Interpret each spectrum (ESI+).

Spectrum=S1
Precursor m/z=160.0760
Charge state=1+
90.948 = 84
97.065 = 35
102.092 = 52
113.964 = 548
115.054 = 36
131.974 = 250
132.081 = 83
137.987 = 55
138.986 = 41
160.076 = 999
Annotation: Ion formula probably C10H10NO+. Possibly formed in the source. Observed at 0.5 min.

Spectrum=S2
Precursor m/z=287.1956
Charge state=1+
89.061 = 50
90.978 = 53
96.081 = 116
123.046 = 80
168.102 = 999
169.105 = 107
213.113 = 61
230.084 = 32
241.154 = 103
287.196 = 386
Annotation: Losses from the precursor: C2H6O to 241.154. Fragments with one fitting formula: 96.081 C6H10N+. Formula candidates: C14H27N2O4+ (score 0.14, explains 34%). Observed at 0.9 min.

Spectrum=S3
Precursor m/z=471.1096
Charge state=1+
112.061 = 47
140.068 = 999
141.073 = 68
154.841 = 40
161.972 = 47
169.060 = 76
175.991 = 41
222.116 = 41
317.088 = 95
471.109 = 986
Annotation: Ion formula probably C18H24NaO13+. This ion alone may not settle the call. Some main peaks are unassigned, so the spectrum may be mixed. Observed at 1.1 min.

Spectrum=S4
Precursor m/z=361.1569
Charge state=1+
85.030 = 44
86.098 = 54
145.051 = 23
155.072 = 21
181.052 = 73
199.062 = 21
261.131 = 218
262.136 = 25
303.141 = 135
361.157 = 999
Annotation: Fragments with one fitting formula: 145.051 C7H5N4+. Observed at 1.1 min.

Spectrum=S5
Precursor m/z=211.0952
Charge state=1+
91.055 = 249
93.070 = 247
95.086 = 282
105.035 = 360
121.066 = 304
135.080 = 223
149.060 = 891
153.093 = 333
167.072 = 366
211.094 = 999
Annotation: Fragments with one fitting formula: 135.080 C9H11O+, 95.086 C7H11+, 93.070 C7H9+, 91.055 C7H7+. Observed at 1.2 min.

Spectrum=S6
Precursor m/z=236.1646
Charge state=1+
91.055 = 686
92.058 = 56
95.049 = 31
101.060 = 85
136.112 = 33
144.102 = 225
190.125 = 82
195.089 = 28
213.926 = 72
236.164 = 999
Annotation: The ion is C14H22NO2+. A better scan would help confirm this. Observed at 1.5 min.
Peaks:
91.055: C7H7+
95.049: C6H7O+
101.060: C5H9O2+
136.112: C9H14N+
144.102: C7H14NO2+ (loss of C7H8)
236.164: precursor

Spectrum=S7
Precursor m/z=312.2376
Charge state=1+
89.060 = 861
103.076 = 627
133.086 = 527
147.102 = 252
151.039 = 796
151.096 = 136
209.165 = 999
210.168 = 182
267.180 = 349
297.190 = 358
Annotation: Likely formula C14H30O6 ([M+NH4]+, ion C14H34NO6+). Observed at 2.0 min.
Peaks:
89.060: C4H9O2+
103.076: C5H11O2+
133.086: C6H13O3+
147.102: C7H15O3+
151.096: C6H15O4+
267.180: C12H27O6+ (loss of C2H7N)

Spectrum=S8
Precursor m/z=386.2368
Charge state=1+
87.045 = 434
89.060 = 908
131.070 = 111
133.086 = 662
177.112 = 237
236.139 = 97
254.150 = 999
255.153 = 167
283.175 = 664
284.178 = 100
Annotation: Likely formula C16H32O9 ([M+NH4]+, ion C16H36NO9+). Observed at 2.2 min.
Ranked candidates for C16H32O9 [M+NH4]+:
COC(=O)CCOCCOCCOCCOCCOCCOCCO 13%
other 87%
Peaks:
87.045: C4H7O2+
89.060: C4H9O2+
131.070: C6H11O3+
133.086: C6H13O3+
177.112: C8H17O4+
283.175: C12H27O7+

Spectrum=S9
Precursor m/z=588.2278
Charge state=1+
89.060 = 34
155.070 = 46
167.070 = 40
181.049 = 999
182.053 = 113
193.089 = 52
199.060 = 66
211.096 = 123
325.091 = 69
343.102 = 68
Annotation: Likely formula C26H34O14 ([M+NH4]+, ion C26H38NO14+). Observed at 2.3 min.
Peaks:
155.070: C8H11O3+
181.049: C9H9O4+
199.060: C9H11O5+
211.096: C11H15O4+
325.091: C15H17O8+
343.102: C15H19O9+

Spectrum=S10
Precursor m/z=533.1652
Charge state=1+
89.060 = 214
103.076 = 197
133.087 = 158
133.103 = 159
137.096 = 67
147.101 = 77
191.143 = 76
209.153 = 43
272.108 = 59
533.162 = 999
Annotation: Fragments with one fitting formula: 147.101 C7H15O3+, 137.096 C9H13O+, 103.076 C5H11O2+, 89.060 C4H9O2+. Observed at 2.6 min.

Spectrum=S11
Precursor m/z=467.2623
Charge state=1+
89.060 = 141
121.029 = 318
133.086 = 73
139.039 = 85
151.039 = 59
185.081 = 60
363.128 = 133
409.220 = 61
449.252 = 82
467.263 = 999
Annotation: Ion formula probably C23H40NaO8+. A better scan would help confirm this. Observed at 3.0 min.
Peaks:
89.060: C4H9O2+
121.029: C7H5O2+
133.086: C6H13O3+
139.039: C7H7O3+
151.039: C8H7O3+
185.081: C9H13O4+
409.220: C20H34NaO7+ (loss of C3H6O)
449.252: C23H38NaO7+ (loss of H2O)
467.263: precursor

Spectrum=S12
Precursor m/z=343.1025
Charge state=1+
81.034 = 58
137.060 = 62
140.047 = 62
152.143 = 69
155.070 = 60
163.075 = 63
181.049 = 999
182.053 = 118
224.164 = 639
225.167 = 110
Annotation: Ion formula probably C15H19O9+. Observed at 3.1 min.
Peaks:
81.034: C5H5O+
137.060: C8H9O2+
155.070: C8H11O3+
163.075: C10H11O2+
181.049: C9H9O4+

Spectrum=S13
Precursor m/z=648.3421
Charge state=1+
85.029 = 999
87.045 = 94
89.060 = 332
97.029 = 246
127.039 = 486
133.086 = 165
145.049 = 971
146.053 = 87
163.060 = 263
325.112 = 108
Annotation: [M+NH4]+ of C27H50O16; a weak lead is CCCCCCCCOC1OC(COC2OC(CO)C(OC)C(O)C2O)C(O)C(OC2OC(CO)C(O)C(O)C2O)C1O or something close to it. Observed at 3.5 min.
Peaks:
85.029: C4H5O2+
87.045: C4H7O2+
89.060: C4H9O2+
97.029: C5H5O2+
127.039: C6H7O3+
133.086: C6H13O3+
145.049: C6H9O4+
163.060: C6H11O5+
325.112: C12H21O10+

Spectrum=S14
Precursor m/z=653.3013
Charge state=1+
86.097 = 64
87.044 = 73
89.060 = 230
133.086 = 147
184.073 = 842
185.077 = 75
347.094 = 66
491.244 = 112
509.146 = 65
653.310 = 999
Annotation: Fragments with one fitting formula: 133.086 C6H13O3+, 89.060 C4H9O2+, 87.044 C4H7O2+, 86.097 C5H12N+. Observed at 3.5 min.

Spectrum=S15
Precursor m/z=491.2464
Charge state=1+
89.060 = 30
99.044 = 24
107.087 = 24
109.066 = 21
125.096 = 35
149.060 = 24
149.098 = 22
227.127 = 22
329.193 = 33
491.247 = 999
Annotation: Likely formula C21H40O11 ([M+Na]+, ion C21H40NaO11+). This ion alone may not settle the call. Observed at 3.5 min.
Peaks:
89.060: C4H9O2+
99.044: C5H7O2+
125.096: C8H13O+
149.060: C9H9O2+
227.127: C12H19O4+
329.193: C15H30NaO6+
491.247: precursor

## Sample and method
Source given for the study: environmental samples
Mass spectrometer: Q Exactive
Preparation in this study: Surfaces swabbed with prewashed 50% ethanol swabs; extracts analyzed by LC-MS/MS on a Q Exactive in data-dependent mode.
Sample: setting: roommates apartment; material: surface swab; extract: 50% ethanol swab
Study: MS Human Habitat Group 4
Keywords: Room, floor, furniture, environment
MassIVE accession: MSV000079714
